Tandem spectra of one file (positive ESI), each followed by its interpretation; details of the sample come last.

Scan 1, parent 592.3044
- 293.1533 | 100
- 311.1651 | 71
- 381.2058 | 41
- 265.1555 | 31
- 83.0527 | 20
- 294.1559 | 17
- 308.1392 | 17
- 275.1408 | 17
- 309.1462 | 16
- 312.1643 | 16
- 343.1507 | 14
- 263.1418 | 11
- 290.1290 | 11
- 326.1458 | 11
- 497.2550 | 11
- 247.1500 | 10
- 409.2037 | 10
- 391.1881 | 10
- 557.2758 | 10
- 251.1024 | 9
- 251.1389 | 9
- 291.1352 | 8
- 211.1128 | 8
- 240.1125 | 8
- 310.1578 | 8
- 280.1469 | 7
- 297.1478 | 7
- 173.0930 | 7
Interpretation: Best ion formula, uncertain: C31H46NO10+. RT = 2.2 min.
Fragment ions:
  211.1128 = C15H15O+
  247.1500 = C19H19+
  263.1418 = C19H19O+
  265.1555 = C19H21O+
  275.1408 = C20H19O+
  291.1352 = C20H19O2+
  293.1533 = C20H21O2+
  297.1478 = C19H21O3+
  309.1462 = C20H21O3+
  310.1578 = C23H20N+
  311.1651 = C20H23O3+
  312.1643 = C12H26NO8+
  326.1458 = C12H24NO9+
  343.1507 = C20H23O5+
  381.2058 = C24H29O4+
  409.2037 = C18H33O10+
  497.2550 = C29H37O7+
  557.2758 = C31H41O9+

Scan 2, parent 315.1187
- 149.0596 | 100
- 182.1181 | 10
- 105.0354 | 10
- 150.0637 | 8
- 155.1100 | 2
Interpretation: Ion C18H19O5+, likely [M+H]+ of C18H18O5; structure open. This scan alone may not settle the call. RT = 2.2 min.
Fragment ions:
  149.0596 = C9H9O2+

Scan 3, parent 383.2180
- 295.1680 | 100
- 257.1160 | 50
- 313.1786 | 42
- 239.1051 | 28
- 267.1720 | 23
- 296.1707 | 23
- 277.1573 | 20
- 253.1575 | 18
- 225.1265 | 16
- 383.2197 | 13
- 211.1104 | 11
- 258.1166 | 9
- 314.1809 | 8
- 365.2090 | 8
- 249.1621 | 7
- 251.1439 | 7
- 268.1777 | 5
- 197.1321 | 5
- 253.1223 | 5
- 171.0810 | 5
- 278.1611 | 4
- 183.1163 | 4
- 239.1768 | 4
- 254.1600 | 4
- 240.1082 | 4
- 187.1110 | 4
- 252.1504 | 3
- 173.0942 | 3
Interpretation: Best ion formula, uncertain: C24H31O4+. This scan alone may not settle the call. RT = 2.4 min.
Fragment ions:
  171.0810 = C12H11O+
  183.1163 = C14H15+
  197.1321 = C15H17+
  211.1104 = C15H15O+
  225.1265 = C16H17O+
  239.1051 = C16H15O2+
  239.1768 = C18H23+
  249.1621 = C19H21+
  251.1439 = C18H19O+
  253.1223 = C17H17O2+
  253.1575 = C18H21O+
  257.1160 = C16H17O3+
  267.1720 = C19H23O+
  277.1573 = C20H21O+
  295.1680 = C20H23O2+
  313.1786 = C20H25O3+
  365.2090 = C24H29O3+
  383.2197 = precursor

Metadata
Source given for the study: eudicotyledons
Acquired on: Maxis II q-TOF
Preparation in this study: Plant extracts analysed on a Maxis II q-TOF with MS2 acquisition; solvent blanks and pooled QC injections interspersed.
Study: Various plant parts
